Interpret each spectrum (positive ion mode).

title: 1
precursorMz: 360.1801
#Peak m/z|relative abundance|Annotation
105.0152|1022|
105.0311|299|
163.0748|10000|C10H11O2+
164.0636|707|
164.0807|2422|
231.0739|818|
246.0493|1053|
271.0634|723|
357.0548|692|
Call: [M+NH4]+ of C20H22O5; a weak lead is Di(propylene glycol) dibenzoate, CC(COCC(C)OC(=O)c1ccccc1)OC(=O)c1ccccc1 or something close to it. This scan alone may not settle the call. (p = 0.60). Eluted at 57 s.
Candidates for C20H22O5 [M+NH4]+, with the chance of each: Di(propylene glycol) dibenzoate, CC(COCC(C)OC(=O)c1ccccc1)OC(=O)c1ccccc1: 0.26; 2-(2-benzoyloxypropoxy)propyl benzoate, CC(COC(=O)c1ccccc1)OCC(C)OC(=O)c1ccccc1: 0.09; 2-(1-benzoyloxypropan-2-yloxy)propyl benzoate, CC(COC(=O)c1ccccc1)OC(C)COC(=O)c1ccccc1: 0.08; 3-(3-benzoyloxypropoxy)propyl benzoate, O=C(OCCCOCCCOC(=O)c1ccccc1)c1ccccc1: 0.06; none of these: 0.51

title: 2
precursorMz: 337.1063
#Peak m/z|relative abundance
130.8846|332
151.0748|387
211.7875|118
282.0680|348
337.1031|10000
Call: [M+Na]+ of C18H18O5, probably Diethylene glycol dibenzoate, O=C(OCCOCCOC(=O)c1ccccc1)c1ccccc1. This scan alone may not settle the call. (p = 0.80). Eluted at 59 s.
Candidates for C18H18O5 [M+Na]+, with the chance of each: Diethylene glycol dibenzoate, O=C(OCCOCCOC(=O)c1ccccc1)c1ccccc1: 0.80; none of these: 0.20

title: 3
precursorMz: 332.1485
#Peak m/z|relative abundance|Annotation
104.9991|527|
105.0300|1187|
149.0302|1274|
149.0608|10000|C9H9O2+
163.0710|1538|
188.0788|1626|
315.1202|791|C18H19O5+
Call: [M+NH4]+ of C18H18O5, probably Diethylene glycol dibenzoate, O=C(OCCOCCOC(=O)c1ccccc1)c1ccccc1. (p = 0.82). Eluted at 82 s.
Candidates for C18H18O5 [M+NH4]+, with the chance of each: Diethylene glycol dibenzoate, O=C(OCCOCCOC(=O)c1ccccc1)c1ccccc1: 0.82; none of these: 0.18

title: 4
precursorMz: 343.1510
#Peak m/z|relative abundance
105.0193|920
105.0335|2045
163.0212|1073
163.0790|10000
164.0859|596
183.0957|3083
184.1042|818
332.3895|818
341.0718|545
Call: Best ion formula, uncertain: C20H23O5+. This scan alone may not settle the call. Much of the strong signal is not assigned to this ion. Eluted at 83 s.

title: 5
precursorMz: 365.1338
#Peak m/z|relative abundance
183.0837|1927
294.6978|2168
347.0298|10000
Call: Best ion formula, uncertain: C20H22NaO5+. This scan alone may not settle the call. Eluted at 88 s.

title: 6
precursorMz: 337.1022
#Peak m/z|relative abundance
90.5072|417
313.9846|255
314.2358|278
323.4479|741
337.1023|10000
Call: Best ion formula, uncertain: C18H18NaO5+. This scan alone may not settle the call. Eluted at 117 s.

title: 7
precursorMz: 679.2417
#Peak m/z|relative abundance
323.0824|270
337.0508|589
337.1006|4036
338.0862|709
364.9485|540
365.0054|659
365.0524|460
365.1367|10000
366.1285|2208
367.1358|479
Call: Formula candidates: C29H43O18+ (93% of fragment height). Eluted at 120 s.

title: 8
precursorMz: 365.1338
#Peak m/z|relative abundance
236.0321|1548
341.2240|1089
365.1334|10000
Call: The ion is C20H22NaO5+. Another ion of the same compound would help confirm this. Eluted at 121 s.

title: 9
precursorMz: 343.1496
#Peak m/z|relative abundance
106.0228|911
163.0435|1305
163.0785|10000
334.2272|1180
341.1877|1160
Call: The ion is C20H23O5+. This scan alone may not settle the call. Much of the strong signal is not assigned to this ion. Eluted at 121 s.

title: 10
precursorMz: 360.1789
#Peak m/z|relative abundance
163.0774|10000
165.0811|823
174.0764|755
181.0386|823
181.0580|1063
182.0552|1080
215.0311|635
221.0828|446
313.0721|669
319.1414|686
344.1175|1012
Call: The ion is C20H26NO5+. This scan alone may not settle the call. Much of the strong signal is not assigned to this ion. Eluted at 126 s.

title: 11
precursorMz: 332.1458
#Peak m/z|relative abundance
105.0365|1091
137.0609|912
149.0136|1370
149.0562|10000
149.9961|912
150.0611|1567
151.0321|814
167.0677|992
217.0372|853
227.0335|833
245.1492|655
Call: The ion is C18H22NO5+. This scan alone may not settle the call. Much of the strong signal is not assigned to this ion. Eluted at 127 s.

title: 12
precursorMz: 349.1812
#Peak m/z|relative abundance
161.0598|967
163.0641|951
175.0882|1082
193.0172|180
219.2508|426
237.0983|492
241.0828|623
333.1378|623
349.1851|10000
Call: Best ion formula, uncertain: C14H30NaO8+. Another ion of the same compound would help confirm this. Eluted at 137 s.

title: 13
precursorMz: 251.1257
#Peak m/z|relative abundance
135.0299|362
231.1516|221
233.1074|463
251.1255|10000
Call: Best ion formula, uncertain: C12H20NaO4+. Another ion of the same compound would help confirm this. Eluted at 138 s.

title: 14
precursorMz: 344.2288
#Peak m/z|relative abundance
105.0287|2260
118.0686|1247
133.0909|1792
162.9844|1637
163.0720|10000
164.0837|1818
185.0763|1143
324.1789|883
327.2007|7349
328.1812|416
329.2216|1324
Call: The ion is C14H34NO8+. This scan alone may not settle the call. Much of the strong signal is not assigned to this ion. Eluted at 138 s.

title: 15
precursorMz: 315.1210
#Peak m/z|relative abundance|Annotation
105.0299|982|
148.9914|731|
149.0290|1808|
149.0580|10000|C9H9O2+
150.0449|1354|
150.0621|671|
151.0658|419|
199.0823|551|
205.0721|647|
215.1464|898|
254.0910|347|
268.0221|395|
275.0830|587|
Call: [M+H]+ of C18H18O5, probably Diethylene glycol dibenzoate, O=C(OCCOCCOC(=O)c1ccccc1)c1ccccc1. This scan alone may not settle the call. (p = 0.87). Eluted at 139 s.
Candidates for C18H18O5 [M+H]+, with the chance of each: Diethylene glycol dibenzoate, O=C(OCCOCCOC(=O)c1ccccc1)c1ccccc1: 0.87; none of these: 0.13

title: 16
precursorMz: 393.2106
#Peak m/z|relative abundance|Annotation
194.0324|377|
204.0473|212|
207.1212|424|C9H19O5+
209.0803|1307|
223.0811|554|C8H15O7+
258.9952|471|
315.1585|400|
318.9118|224|
349.1799|801|C14H30NaO8+
357.1230|601|
393.2121|10000|C16H34NaO9+ (precursor)
Call: Best ion formula, uncertain: C16H34NaO9+. Another ion of the same compound would help confirm this. (p = 0.84). Eluted at 144 s.

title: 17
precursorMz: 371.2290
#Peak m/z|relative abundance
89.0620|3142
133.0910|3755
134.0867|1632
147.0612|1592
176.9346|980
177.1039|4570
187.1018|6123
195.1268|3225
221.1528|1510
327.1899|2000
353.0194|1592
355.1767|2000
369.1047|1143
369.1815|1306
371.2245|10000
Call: The ion is C16H35O9+. This scan alone may not settle the call. Much of the strong signal is not assigned to this ion. Eluted at 144 s.

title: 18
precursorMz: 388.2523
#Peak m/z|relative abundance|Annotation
95.0836|1250|
133.0679|938|
133.8846|893|
141.0936|1541|
161.1113|1094|
177.1138|1764|C8H17O4+
190.1261|670|
207.1070|960|
221.1348|1183|
225.1498|781|C13H21O3+
265.1628|1317|
283.1806|960|
341.0539|648|
352.1396|603|
368.0034|759|
371.2257|10000|C16H35O9+
371.3225|826|
371.8004|402|
372.2489|915|
373.2303|893|
374.7986|938|
386.0502|469|
Call: Best ion formula, uncertain: C16H38NO9+. Another ion of the same compound would help confirm this. (p = 0.83). Eluted at 145 s.

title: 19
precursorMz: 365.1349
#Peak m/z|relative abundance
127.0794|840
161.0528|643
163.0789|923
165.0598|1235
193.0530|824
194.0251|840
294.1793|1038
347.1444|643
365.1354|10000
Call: The ion is C20H22NaO5+. Another ion of the same compound would help confirm this. Eluted at 151 s.

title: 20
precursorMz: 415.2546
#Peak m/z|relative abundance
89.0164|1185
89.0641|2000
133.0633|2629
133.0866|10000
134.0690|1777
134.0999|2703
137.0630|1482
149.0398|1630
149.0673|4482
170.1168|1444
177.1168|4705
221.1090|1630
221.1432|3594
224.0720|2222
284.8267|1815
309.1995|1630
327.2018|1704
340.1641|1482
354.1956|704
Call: [M+H]+ of C18H38O10, probably Nonaethylene glycol, OCCOCCOCCOCCOCCOCCOCCOCCOCCO. Much of the strong signal is not assigned to this ion. Eluted at 153 s.

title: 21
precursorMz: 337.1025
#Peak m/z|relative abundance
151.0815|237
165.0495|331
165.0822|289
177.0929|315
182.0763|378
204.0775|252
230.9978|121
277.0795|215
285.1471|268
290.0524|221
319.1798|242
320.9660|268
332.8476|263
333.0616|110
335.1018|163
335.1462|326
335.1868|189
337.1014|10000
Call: Best ion formula, uncertain: C18H18NaO5+. Another ion of the same compound would help confirm this. Eluted at 153 s.

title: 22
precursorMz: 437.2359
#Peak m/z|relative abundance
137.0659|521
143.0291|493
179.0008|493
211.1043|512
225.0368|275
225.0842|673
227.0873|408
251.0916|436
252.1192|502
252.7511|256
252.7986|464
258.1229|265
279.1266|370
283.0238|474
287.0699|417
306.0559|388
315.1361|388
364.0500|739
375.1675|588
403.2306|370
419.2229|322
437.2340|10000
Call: The ion is C18H38NaO10+. Another ion of the same compound would help confirm this. Eluted at 154 s.

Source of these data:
Species: Homo sapiens
MS platform: maXis
Preparation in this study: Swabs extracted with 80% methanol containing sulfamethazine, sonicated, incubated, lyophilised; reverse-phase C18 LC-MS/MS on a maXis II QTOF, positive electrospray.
Run details: material: skin swab; treatment: decomposition of donor body outdoors; method: reverse phase C18, positive ESI, maXis II; extract: 80% methanol; clinical group: deceased
Project: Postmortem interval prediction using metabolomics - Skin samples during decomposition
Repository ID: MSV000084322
